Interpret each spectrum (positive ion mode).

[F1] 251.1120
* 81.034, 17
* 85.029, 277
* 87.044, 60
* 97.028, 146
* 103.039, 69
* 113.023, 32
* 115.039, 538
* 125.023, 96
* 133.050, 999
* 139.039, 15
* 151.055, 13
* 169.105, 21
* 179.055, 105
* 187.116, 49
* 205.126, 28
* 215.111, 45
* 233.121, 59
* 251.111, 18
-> C10H19O7+; most likely C10H18O7 as [M+H]+. No structure assigned. (p = 0.87). RT = 35 s.
Assigned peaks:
85.029 C4H5O2+
87.044 C4H7O2+
97.028 C5H5O2+
103.039 C4H7O3+
115.039 C5H7O3+
125.023 C6H5O3+
133.050 C5H9O4+
179.055 C6H11O6+ (C4H8O lost)
251.111 C10H19O7+ (precursor)

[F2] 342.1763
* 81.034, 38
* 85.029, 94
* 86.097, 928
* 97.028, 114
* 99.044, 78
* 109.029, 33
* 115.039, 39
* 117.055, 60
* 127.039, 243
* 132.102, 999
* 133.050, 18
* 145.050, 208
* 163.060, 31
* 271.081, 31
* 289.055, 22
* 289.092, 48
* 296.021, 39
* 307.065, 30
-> Formula candidates: C13H28NO9+, score 0.63. If C13H28NO9+: fragments: 145.050 C6H9O4+, 127.039 C6H7O3+, 117.055 C5H9O3+, 99.044 C5H7O2+, 97.028 C5H5O2+, 85.029 C4H5O2+. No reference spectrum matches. RT = 36 s

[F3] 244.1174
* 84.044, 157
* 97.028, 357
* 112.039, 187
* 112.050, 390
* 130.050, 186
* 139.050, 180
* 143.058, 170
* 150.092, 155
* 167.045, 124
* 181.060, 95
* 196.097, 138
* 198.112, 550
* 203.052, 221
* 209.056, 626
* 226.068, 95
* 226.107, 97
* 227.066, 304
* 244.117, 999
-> Ion formula C11H18NO5+; adduct and structure open. A better scan would help confirm this. (p = 0.91). RT = 36 s.
Possible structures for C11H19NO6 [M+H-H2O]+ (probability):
O=C1CCCCN1CC1(O)OC(CO)C(O)C1O (in silico), p=7%
O=C1CCCCN1CC1(O)OCC(O)C(O)C1O (in silico), p=3%
something else, p=90%
Assigned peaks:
84.044 C4H6NO+
97.028 C5H5O2+
112.039 C5H6NO2+
130.050 C5H8NO3+
150.092 C9H12NO+ (C2H6O4 lost)
196.097 C10H14NO3+ (CH4O2 lost)
198.112 C10H16NO3+ (CH2O2 lost)
226.107 C11H16NO4+ (H2O lost)
244.117 C11H18NO5+ (precursor)

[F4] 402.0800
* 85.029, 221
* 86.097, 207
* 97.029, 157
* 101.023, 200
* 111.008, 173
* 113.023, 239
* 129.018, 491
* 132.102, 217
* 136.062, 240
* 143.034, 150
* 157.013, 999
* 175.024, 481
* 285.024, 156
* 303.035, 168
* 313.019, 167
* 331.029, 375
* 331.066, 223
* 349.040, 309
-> Formula candidates: C12H21NO12P+, score 0.67; C17H17NNaO9+, score 0.19; C14H21KNO10+, score 0.12. If C12H21NO12P+: assigned ions: 285.024 C11H9O9+, 175.024 C6H7O6+, 157.013 C6H5O5+, 143.034 C6H7O4+, 132.102 C6H14NO2+, 129.018 C5H5O4+, 113.023 C5H5O3+, 111.008 C5H3O3+, 101.023 C4H5O3+, 97.029 C5H5O2+, 86.097 C5H12N+, 85.029 C4H5O2+. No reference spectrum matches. RT = 37 s

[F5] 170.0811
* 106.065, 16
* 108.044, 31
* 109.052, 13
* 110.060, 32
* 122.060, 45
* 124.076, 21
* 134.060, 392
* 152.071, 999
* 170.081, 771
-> [M+H]+ of C8H11NO3, probably pyridoxine, Cc1ncc(CO)c(CO)c1O. (p = 0.79). RT = 38 s.
Possible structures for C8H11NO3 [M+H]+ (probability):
pyridoxine, Cc1ncc(CO)c(CO)c1O, p=79%
something else, p=21%
Assigned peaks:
122.060 C7H8NO+ (CH4O2 lost)
134.060 C8H8NO+ (2 H2O lost)
152.071 C8H10NO2+ (H2O lost)
170.081 C8H12NO3+ (precursor)

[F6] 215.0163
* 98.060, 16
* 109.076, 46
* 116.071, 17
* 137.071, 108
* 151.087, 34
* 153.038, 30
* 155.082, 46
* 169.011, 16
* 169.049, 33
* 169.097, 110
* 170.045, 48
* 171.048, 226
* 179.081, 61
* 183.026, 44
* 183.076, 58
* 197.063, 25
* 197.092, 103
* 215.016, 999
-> Ion formula C6H8NaO7+; adduct and structure open. Another ion of the same compound would help confirm this. RT = 39 s

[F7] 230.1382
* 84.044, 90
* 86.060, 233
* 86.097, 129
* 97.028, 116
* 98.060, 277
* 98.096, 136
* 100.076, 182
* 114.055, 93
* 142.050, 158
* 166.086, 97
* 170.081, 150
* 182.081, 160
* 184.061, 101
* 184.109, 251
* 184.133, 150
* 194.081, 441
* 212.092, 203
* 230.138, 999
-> Best ion formula, uncertain: C11H20NO4+. A better scan would help confirm this. (p = 0.87). RT = 47 s.
Assigned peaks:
84.044 C4H6NO+
86.060 C4H8NO+
86.097 C5H12N+
97.028 C5H5O2+
98.060 C5H8NO+
98.096 C6H12N+
100.076 C5H10NO+
114.055 C5H8NO2+
142.050 C6H8NO3+ (C5H12O lost)
166.086 C9H12NO2+ (C2H8O2 lost)
170.081 C8H12NO3+ (C3H8O lost)
182.081 C9H12NO3+ (C2H8O lost)
184.133 C10H18NO2+ (CH2O2 lost)
230.138 C11H20NO4+ (precursor)

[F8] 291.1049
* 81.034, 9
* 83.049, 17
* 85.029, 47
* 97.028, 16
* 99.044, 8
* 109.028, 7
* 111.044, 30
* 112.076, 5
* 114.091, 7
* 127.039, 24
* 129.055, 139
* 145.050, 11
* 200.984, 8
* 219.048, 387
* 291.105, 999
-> Best ion formula, uncertain: C10H20NaO8+. (p = 0.53). RT = 48 s.
Assigned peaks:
83.049 C5H7O+
85.029 C4H5O2+
97.028 C5H5O2+
111.044 C6H7O2+
127.039 C6H7O3+
129.055 C6H9O3+
219.048 C6H12NaO7+ (C4H8O lost)
291.105 C10H20NaO8+ (precursor)

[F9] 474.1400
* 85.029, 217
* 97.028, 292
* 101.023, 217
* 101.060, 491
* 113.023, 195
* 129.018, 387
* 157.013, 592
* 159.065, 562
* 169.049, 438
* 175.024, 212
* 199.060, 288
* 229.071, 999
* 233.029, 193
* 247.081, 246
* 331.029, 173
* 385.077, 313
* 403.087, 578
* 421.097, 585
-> Small ions: 113.023 C5H5O3+, 101.060 C5H9O2+, 101.023 C4H5O3+, 97.028 C5H5O2+, 85.029 C4H5O2+. Formula: undetermined. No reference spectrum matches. RT = 49 s

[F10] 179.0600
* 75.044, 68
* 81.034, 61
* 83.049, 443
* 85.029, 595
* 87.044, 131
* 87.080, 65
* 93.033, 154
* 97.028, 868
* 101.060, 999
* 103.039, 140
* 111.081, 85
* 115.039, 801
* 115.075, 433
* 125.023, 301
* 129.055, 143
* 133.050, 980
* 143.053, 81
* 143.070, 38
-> Small ions: 103.039 C4H7O3+, 101.060 C5H9O2+, 87.080 C5H11O+, 87.044 C4H7O2+, 85.029 C4H5O2+, 83.049 C5H7O+, 75.044 C3H7O2+. Formula: undetermined. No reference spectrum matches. RT = 51 s

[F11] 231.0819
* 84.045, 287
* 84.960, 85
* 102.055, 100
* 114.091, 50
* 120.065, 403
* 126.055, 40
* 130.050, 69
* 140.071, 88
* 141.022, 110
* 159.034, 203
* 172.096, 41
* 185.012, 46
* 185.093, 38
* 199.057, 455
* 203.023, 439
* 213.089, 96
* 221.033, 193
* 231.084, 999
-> Small ions: 84.045 C4H6NO+. Possible markers: 84.045 (glutamate or glutamine fragment). Formula: undetermined. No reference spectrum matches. RT = 52 s

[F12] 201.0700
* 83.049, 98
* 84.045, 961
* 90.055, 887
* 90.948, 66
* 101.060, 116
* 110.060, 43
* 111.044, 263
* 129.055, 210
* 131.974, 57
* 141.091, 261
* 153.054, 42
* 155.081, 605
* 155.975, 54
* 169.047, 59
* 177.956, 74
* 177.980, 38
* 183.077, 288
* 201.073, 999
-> Small ions: 111.044 C6H7O2+, 101.060 C5H9O2+, 90.055 C3H8NO2+, 84.045 C4H6NO+, 83.049 C5H7O+. Possible markers: 84.045 (glutamate or glutamine fragment). Formula candidates: C8H13N2O2S+, score 0.10. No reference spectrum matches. RT = 53 s

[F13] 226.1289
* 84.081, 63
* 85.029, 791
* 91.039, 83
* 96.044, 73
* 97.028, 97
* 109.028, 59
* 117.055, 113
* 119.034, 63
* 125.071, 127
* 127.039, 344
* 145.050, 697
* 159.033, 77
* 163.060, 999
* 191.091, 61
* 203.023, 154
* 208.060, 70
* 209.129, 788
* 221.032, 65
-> C8H20NO6+; most likely C8H16O6 as [M+NH4]+. No structure assigned. Class: Organooxygen compounds. (p = 0.81). RT = 57 s.
Possible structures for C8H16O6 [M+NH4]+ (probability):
Eleutheroside C, CCOC1OC(CO)C(O)C(O)C1O, p=32%
something else, p=68%
Assigned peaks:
85.029 C4H5O2+
91.039 C3H7O3+
97.028 C5H5O2+
109.028 C6H5O2+
117.055 C5H9O3+
119.034 C4H7O4+
127.039 C6H7O3+ (C2H13NO3 lost)
145.050 C6H9O4+ (C2H11NO2 lost)
163.060 C6H11O5+ (C2H9NO lost)
191.091 C8H15O5+ (H2O + NH3 lost)

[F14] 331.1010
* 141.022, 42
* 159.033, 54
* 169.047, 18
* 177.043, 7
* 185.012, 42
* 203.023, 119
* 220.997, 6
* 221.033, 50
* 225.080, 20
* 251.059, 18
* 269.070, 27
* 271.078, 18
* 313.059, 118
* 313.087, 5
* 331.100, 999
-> Ion formula C12H20NaO9+; adduct and structure open. Another ion of the same compound would help confirm this. RT = 57 s

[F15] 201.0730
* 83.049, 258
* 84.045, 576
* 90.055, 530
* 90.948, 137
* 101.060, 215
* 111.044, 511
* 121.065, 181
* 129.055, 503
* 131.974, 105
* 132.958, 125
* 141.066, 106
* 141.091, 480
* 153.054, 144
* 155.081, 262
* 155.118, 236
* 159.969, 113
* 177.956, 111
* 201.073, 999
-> Best ion formula, uncertain: C7H14NaO5+. The call may need more than this one scan. RT = 61 s

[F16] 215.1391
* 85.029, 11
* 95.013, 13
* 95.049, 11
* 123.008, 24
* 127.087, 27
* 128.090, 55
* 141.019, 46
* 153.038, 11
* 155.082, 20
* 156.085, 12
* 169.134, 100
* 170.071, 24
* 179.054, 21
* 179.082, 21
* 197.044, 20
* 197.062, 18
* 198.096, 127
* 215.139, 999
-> C10H19N2O3+; most likely C10H18N2O3 as [M+H]+. No structure assigned. RT = 61 s

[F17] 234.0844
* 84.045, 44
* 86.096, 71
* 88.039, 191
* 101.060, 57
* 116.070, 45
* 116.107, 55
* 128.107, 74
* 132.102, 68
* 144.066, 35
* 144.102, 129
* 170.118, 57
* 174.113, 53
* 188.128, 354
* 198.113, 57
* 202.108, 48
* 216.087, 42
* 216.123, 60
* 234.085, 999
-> Ion formula C9H13N3NaO3+; adduct and structure open. Another ion of the same compound would help confirm this. RT = 62 s

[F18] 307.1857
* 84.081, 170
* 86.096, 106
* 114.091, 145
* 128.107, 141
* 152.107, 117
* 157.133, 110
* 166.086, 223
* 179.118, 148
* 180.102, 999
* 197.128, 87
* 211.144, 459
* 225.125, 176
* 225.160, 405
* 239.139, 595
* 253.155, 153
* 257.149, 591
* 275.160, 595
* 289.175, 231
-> Losses from the precursor: H2O to 289.175, CH4O to 275.160, 3 H2O to 253.155. Formula candidates: C13H27N2O6+, score 0.89. If right, neutral C13H26N2O6, [M+H]+. If C13H27N2O6+: fragments: 289.175 C13H25N2O5+, 275.160 C12H23N2O5+, 257.149 C12H21N2O4+, 253.155 C13H21N2O3+, 239.139 C12H19N2O3+, 225.160 C12H21N2O2+, 225.125 C11H17N2O3+, 211.144 C11H19N2O2+, 197.128 C10H17N2O2+, 180.102 C10H14NO2+, 179.118 C10H15N2O+, 166.086 C9H12NO2+, 157.133 C8H17N2O+, 152.107 C9H14NO+, 128.107 C7H14NO+, 114.091 C6H12NO+, 86.096 C5H12N+, 84.081 C5H10N+. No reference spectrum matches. RT = 64 s

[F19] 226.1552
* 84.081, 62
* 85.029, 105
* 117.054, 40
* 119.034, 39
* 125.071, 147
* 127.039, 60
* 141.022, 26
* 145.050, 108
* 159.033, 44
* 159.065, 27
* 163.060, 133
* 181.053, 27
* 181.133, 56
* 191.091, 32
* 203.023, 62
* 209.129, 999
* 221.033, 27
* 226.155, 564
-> Best ion formula, uncertain: C11H20N3O2+. Class: Carboxylic acids and derivatives. (p = 0.81). RT = 65 s.
Possible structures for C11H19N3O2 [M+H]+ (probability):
NCCCCC1NC(=O)C2CCCN2C1=O, p=24%
something else, p=76%
Assigned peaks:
84.081 C5H10N+
85.029 C4H5O2+
125.071 C6H9N2O+
181.133 C10H17N2O+ (CH3NO lost)
209.129 C11H17N2O2+ (NH3 lost)
226.155 C11H20N3O2+ (precursor)

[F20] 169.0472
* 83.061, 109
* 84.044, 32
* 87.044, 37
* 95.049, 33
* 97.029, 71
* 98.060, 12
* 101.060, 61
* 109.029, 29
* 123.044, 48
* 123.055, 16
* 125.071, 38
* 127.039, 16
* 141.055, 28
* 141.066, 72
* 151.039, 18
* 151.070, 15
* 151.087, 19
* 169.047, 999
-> C6H10NaO4+; most likely C6H10O4 as [M+Na]+. No structure assigned. RT = 66 s

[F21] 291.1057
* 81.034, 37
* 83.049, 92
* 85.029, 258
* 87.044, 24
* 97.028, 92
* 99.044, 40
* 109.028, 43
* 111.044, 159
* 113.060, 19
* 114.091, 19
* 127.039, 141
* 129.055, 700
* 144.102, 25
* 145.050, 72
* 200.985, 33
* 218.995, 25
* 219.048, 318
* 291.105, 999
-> Best ion formula, uncertain: C10H20NaO8+. (p = 0.53). RT = 71 s.
Assigned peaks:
81.034 C5H5O+
83.049 C5H7O+
85.029 C4H5O2+
97.028 C5H5O2+
99.044 C5H7O2+
109.028 C6H5O2+
111.044 C6H7O2+
127.039 C6H7O3+
129.055 C6H9O3+
145.050 C6H9O4+
219.048 C6H12NaO7+ (C4H8O lost)
291.105 C10H20NaO8+ (precursor)

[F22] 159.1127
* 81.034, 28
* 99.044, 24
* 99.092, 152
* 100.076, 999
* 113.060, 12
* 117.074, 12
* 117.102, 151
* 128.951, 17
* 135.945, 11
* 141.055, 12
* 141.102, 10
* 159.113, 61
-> [M+H]+ of C7H14N2O2, probably N-(3-acetamidopropyl)acetamide, CC(=O)NCCCNC(C)=O. (p = 0.72). RT = 73 s.
Possible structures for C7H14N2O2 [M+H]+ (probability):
N-(3-acetamidopropyl)acetamide, CC(=O)NCCCNC(C)=O, p=72%
something else, p=28%
Assigned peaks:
99.092 C5H11N2+ (C2H4O2 lost)
100.076 C5H10NO+ from *CCCNC(C)=O
117.102 C5H13N2O+ (C2H2O lost)
159.113 C7H15N2O2+ (precursor)

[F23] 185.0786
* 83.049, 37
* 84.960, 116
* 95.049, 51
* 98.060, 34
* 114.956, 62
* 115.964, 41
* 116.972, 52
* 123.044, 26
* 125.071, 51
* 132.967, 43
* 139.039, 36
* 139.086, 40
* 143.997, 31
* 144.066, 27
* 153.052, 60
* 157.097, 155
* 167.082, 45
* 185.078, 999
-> Reads as inorganic or metal-containing ion. A better scan would help confirm this. (p = 0.78). RT = 74 s

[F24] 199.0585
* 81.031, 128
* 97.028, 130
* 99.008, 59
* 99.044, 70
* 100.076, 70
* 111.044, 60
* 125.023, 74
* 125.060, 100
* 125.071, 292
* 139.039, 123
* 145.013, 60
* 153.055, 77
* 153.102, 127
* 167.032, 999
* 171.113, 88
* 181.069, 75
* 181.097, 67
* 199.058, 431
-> Best ion formula, uncertain: C7H12NaO5+. (p = 0.53). RT = 76 s.
Assigned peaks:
81.031 C3H6NaO+
97.028 C5H5O2+
99.008 C4H3O3+
99.044 C5H7O2+
111.044 C6H7O2+ (CH5NaO3 lost)
125.023 C6H5O3+ (CH7NaO2 lost)
125.060 C7H9O2+ (H3NaO3 lost)
139.039 C7H7O3+ (H5NaO2 lost)
167.032 C6H8NaO4+ (CH4O lost)
199.058 C7H12NaO5+ (precursor)

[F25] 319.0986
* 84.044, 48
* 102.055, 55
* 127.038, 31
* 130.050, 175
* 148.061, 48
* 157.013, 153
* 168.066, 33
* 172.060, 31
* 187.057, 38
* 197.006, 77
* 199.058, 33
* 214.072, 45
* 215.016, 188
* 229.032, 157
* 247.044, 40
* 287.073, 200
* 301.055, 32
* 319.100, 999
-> C11H20NaO9+; most likely C11H20O9 as [M+Na]+. No structure assigned. A better scan would help confirm this. (p = 0.72). RT = 77 s.
Assigned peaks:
127.038 C6H7O3+
157.013 C6H5O5+
187.057 C6H12NaO5+
199.058 C7H12NaO5+
215.016 C6H8NaO7+
229.032 C7H10NaO7+ (C4H10O2 lost)
287.073 C10H16NaO8+ (CH4O lost)
319.100 C11H20NaO9+ (precursor)

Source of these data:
Sample origin: Serratia plymuthica
Instrument: Q-Exactive
Preparation in this study: Extracts from PDA agar plates; untargeted LC-MS/MS on a Q-Exactive.
Medium: PDA agar
Treatment: monoculture
Project: Fusarium - Serratia Interaction
Tags: Fusarium, Serratia, Microbial Interaction, Non-targted Metabolomics
